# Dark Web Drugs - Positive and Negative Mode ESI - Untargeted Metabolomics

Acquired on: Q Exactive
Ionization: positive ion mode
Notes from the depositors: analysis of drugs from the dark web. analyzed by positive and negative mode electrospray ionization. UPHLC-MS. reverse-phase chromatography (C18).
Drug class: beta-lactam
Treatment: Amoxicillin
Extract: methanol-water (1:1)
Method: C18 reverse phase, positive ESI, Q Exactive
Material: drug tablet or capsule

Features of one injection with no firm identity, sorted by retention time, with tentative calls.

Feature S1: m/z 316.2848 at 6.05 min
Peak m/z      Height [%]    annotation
316.284       100           C18H38NO3+ (precursor)
87.044        72            C4H7O2+
256.263       55            C16H34NO+
88.076        13            C4H10NO+
102.091       7             C5H12NO+
109.065       7             C7H9O+
141.938       6
121.154       6
260.014       6
125.912       6
137.094       6
-> C18H38NO3+; most likely C18H37NO3 as [M+H]+. No structure assigned.
Ranked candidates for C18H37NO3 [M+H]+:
  0.50 2-[dodecyl(2-hydroxyethyl)amino]ethyl acetate, CCCCCCCCCCCCN(CCO)CCOC(C)=O
  0.50 something else

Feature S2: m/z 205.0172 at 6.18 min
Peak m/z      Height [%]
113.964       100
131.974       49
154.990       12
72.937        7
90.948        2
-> Likely inorganic or metal-containing ion.

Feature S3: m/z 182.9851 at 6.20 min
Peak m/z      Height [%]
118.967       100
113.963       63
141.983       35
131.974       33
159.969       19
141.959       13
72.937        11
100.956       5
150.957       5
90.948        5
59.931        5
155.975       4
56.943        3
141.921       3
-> Likely inorganic or metal-containing ion.

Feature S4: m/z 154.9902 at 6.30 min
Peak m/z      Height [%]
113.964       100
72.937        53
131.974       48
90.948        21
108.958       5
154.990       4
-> Likely inorganic or metal-containing ion.

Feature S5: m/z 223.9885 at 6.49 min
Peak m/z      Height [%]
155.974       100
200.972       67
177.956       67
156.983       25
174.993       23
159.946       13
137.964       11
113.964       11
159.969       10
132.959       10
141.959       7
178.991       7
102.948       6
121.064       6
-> Likely inorganic or metal-containing ion.

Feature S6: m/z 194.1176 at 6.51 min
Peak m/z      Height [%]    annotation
194.117       100           C11H16NO2+ (precursor)
135.044       59            C8H7O2+
58.066        17            C3H8N+
111.968       5
129.979       4
107.049       3             C7H7O+
156.162       1
70.942        1
-> [M]+ of C11H16NO2; best candidate, uncertain: (4-carboxyphenyl)methyl-trimethylazanium, C[N+](C)(C)Cc1ccc(C(=O)O)cc1.
Ranked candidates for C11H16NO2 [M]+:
  0.58 (4-carboxyphenyl)methyl-trimethylazanium, C[N+](C)(C)Cc1ccc(C(=O)O)cc1
  0.06 (3-carboxyphenyl)methyl-trimethylazanium, C[N+](C)(C)Cc1cccc(C(=O)O)c1
  0.36 something else

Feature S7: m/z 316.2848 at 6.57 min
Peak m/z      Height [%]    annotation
87.044        100           C4H7O2+
316.283       98            C18H38NO3+ (precursor)
256.263       66            C16H34NO+
88.076        17            C4H10NO+
102.091       6             C5H12NO+
188.993       5
137.826       5
51.911        5
-> C18H38NO3+; most likely C18H37NO3 as [M+H]+. No structure assigned.
Ranked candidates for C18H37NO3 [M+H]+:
  0.51 2-[dodecyl(2-hydroxyethyl)amino]ethyl acetate, CCCCCCCCCCCCN(CCO)CCOC(C)=O
  0.49 something else

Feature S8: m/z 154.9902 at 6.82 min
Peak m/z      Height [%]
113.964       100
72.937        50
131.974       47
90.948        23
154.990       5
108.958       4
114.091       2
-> Likely inorganic or metal-containing ion.

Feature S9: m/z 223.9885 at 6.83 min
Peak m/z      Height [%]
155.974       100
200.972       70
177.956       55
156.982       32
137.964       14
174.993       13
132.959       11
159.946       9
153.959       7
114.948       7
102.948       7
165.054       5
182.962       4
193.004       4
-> Likely inorganic or metal-containing ion.

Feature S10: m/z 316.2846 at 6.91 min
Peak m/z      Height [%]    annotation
316.284       100           C18H38NO3+ (precursor)
87.044        66            C4H7O2+
256.263       60            C16H34NO+
88.076        8             C4H10NO+
102.091       6             C5H12NO+
230.247       5
306.219       4
269.245       4
312.084       4
70.065        4             C4H8N+
163.072       4
299.901       4
137.884       3
-> C18H38NO3+; most likely C18H37NO3 as [M+H]+. No structure assigned.
Ranked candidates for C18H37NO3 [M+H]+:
  0.51 2-[dodecyl(2-hydroxyethyl)amino]ethyl acetate, CCCCCCCCCCCCN(CCO)CCOC(C)=O
  0.49 something else

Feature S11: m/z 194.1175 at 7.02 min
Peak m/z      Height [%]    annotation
194.117       100           C11H16NO2+ (precursor)
135.044       44            C8H7O2+
58.065        17            C3H8N+
107.049       2             C7H7O+
111.968       2
129.979       1
113.917       1
-> [M]+ of C11H16NO2; best candidate, uncertain: (4-carboxyphenyl)methyl-trimethylazanium, C[N+](C)(C)Cc1ccc(C(=O)O)cc1.
Ranked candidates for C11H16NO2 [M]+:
  0.58 (4-carboxyphenyl)methyl-trimethylazanium, C[N+](C)(C)Cc1ccc(C(=O)O)cc1
  0.06 (3-carboxyphenyl)methyl-trimethylazanium, C[N+](C)(C)Cc1cccc(C(=O)O)c1
  0.36 something else

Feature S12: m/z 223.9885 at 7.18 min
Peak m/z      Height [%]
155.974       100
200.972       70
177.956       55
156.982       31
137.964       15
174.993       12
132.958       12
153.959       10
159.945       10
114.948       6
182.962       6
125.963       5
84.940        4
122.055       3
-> Likely inorganic or metal-containing ion.

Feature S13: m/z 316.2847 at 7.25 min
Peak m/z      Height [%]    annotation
316.284       100           C18H38NO3+ (precursor)
87.044        82            C4H7O2+
256.263       51            C16H34NO+
88.076        9             C4H10NO+
102.091       7             C5H12NO+
230.248       6             C14H32NO+
224.079       4
70.065        4             C4H8N+
89.003        3
69.921        3
59.081        3
76.060        3
-> C18H38NO3+; most likely C18H37NO3 as [M+H]+. No structure assigned.
Ranked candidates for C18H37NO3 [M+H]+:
  0.52 2-[dodecyl(2-hydroxyethyl)amino]ethyl acetate, CCCCCCCCCCCCN(CCO)CCOC(C)=O
  0.48 something else

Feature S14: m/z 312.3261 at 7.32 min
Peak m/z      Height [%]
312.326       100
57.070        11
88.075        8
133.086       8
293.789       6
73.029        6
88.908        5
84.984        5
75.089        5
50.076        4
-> Ion formula C20H42NO+; adduct and structure open.

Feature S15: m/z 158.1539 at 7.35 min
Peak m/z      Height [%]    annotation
158.154       100           C9H20NO+ (precursor)
102.091       33            C5H12NO+
135.982       12
121.966       8
57.070        7             C4H9+
90.977        3
62.929        3
117.960       2
85.040        2
136.117       2
78.943        2
-> C9H20NO+; most likely C9H19NO as [M+H]+. No structure assigned.
Ranked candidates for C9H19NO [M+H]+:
  0.06 N-(2-methylpropyl)pentanamide, CCCCC(=O)NCC(C)C
  0.05 N,N-dibutylformamide, CCCCN(C=O)CCCC
  0.89 something else

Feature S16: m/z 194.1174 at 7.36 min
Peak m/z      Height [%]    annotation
194.117       100           C11H16NO2+ (precursor)
135.044       53            C8H7O2+
58.066        15            C3H8N+
107.049       2
124.087       1
162.848       1
-> [M]+ of C11H16NO2; best candidate, uncertain: (4-carboxyphenyl)methyl-trimethylazanium, C[N+](C)(C)Cc1ccc(C(=O)O)cc1.
Ranked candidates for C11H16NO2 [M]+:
  0.58 (4-carboxyphenyl)methyl-trimethylazanium, C[N+](C)(C)Cc1ccc(C(=O)O)cc1
  0.06 (3-carboxyphenyl)methyl-trimethylazanium, C[N+](C)(C)Cc1cccc(C(=O)O)c1
  0.36 something else

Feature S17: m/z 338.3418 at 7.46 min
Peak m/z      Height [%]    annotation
338.342       100           C22H44NO+ (precursor)
83.086        59            C6H11+
69.070        49            C5H9+
97.101        49            C7H13+
95.085        38            C7H11+
57.070        34            C4H9+
81.070        31            C6H9+
71.086        30            C5H11+
135.116       26            C10H15+
321.314       26            C22H41O+
303.303       25            C22H39+
109.101       25            C8H13+
111.117       21            C8H15+
114.091       20            C6H12NO+
-> C22H44NO+; most likely C22H43NO as [M+H]+. No structure assigned.

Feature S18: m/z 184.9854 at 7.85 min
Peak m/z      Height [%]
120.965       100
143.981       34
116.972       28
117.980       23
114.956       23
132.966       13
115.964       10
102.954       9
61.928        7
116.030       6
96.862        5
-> Likely inorganic or metal-containing ion.

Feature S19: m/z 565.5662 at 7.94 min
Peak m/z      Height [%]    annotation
282.279       100           C18H36NO+
310.310       97            C20H40NO+
309.326       31            C20H41N2+
281.295       30            C18H37N2+
327.337       25            C20H43N2O+
299.305       20            C18H39N2O+
565.566       8             C36H73N2O2+ (precursor)
-> Likely N-[2-(hexadecanoylamino)ethyl]octadecanamide, CCCCCCCCCCCCCCCCCC(=O)NCCNC(=O)CCCCCCCCCCCCCCC or a close isomer (C36H72N2O2, [M+H]+).
Ranked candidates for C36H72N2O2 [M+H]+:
  0.73 N-[2-(hexadecanoylamino)ethyl]octadecanamide, CCCCCCCCCCCCCCCCCC(=O)NCCNC(=O)CCCCCCCCCCCCCCC
  0.27 something else

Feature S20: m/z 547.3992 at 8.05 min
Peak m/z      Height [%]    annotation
305.138       100           C17H21O5+
193.013       90            C9H5O5+
71.086        43            C5H11+
57.070        15            C4H9+
113.132       13            C8H17+
146.154       7
487.575       7
74.061        6
358.424       5
146.046       5
55.967        5
-> C33H55O6+; most likely C33H54O6 as [M+H]+. No structure assigned.
Ranked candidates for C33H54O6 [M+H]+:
  0.30 Tris(2-ethylhexyl)trimellitate, CCCCC(CC)COC(=O)c1ccc(C(=O)OCC(CC)CCCC)c(C(=O)OCC(CC)CCCC)c1
  0.12 tris(6-methylheptyl) benzene-1,2,4-tricarboxylate, CC(C)CCCCCOC(=O)c1ccc(C(=O)OCCCCCC(C)C)c(C(=O)OCCCCCC(C)C)c1
  0.11 trioctyl benzene-1,2,4-tricarboxylate, CCCCCCCCOC(=O)c1ccc(C(=O)OCCCCCCCC)c(C(=O)OCCCCCCCC)c1
  0.04 tris(2-ethylhexyl) benzene-1,2,3-tricarboxylate, CCCCC(CC)COC(=O)c1cccc(C(=O)OCC(CC)CCCC)c1C(=O)OCC(CC)CCCC
  0.04 tris(6-methylheptyl) benzene-1,2,3-tricarboxylate, CC(C)CCCCCOC(=O)c1cccc(C(=O)OCCCCCC(C)C)c1C(=O)OCCCCCC(C)C
  0.39 something else

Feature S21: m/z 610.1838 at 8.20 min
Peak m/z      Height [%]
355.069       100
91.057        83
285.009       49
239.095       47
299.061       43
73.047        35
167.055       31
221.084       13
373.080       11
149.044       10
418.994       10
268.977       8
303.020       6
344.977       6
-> Likely siloxane background ion.

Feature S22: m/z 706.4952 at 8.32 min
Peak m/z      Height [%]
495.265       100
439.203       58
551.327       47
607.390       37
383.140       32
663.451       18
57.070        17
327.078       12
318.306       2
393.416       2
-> Tentative formulas, best first: C46H64N3O3+ (90% of fragment height).

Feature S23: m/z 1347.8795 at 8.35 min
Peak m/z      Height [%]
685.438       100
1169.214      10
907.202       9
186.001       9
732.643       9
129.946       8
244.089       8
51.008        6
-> Tentative composition C84H126NaO8P2+. This ion alone may not settle the call. Some main peaks are unassigned, so the spectrum may be mixed.

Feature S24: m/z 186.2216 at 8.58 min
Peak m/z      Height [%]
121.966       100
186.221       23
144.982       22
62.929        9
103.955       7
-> Tentative composition C12H28N+. Some main peaks are unassigned, so the spectrum may be mixed.

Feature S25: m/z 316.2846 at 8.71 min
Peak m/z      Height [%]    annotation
316.284       100           C18H38NO3+ (precursor)
87.044        71            C4H7O2+
256.263       63            C16H34NO+
102.091       11            C5H12NO+
88.075        6             C4H10NO+
70.066        6             C4H8N+
147.059       6
99.870        5
106.142       5
201.999       5
153.073       5
165.809       5
151.184       5
141.025       4
-> [M+H]+ of C18H37NO3; a weak lead is 2-[dodecyl(2-hydroxyethyl)amino]ethyl acetate, CCCCCCCCCCCCN(CCO)CCOC(C)=O or something close to it.
Ranked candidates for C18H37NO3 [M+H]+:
  0.34 2-[dodecyl(2-hydroxyethyl)amino]ethyl acetate, CCCCCCCCCCCCN(CCO)CCOC(C)=O
  0.66 something else

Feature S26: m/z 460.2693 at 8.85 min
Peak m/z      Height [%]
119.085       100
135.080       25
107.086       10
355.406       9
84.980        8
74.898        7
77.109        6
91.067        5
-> Tentative formulas, best first: C26H38NO6+ (58% of fragment height).

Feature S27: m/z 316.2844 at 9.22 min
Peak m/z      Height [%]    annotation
316.284       100           C18H38NO3+ (precursor)
87.044        92            C4H7O2+
256.263       61            C16H34NO+
102.092       8             C5H12NO+
230.248       7             C14H32NO+
216.874       6
88.076        6             C4H10NO+
206.849       6
144.919       5
51.021        4
-> [M+H]+ of C18H37NO3; a weak lead is 2-[dodecyl(2-hydroxyethyl)amino]ethyl acetate, CCCCCCCCCCCCN(CCO)CCOC(C)=O or something close to it.
Ranked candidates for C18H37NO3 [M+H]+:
  0.35 2-[dodecyl(2-hydroxyethyl)amino]ethyl acetate, CCCCCCCCCCCCN(CCO)CCOC(C)=O
  0.65 something else

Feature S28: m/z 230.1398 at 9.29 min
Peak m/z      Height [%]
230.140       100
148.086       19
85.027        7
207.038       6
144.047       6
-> Tentative composition C12H16N5+. This scan alone may not settle the call.

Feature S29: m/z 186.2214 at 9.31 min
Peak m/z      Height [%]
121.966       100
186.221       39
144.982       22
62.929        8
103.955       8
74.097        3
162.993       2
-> Tentative composition C12H28N+. Some main peaks are unassigned, so the spectrum may be mixed.
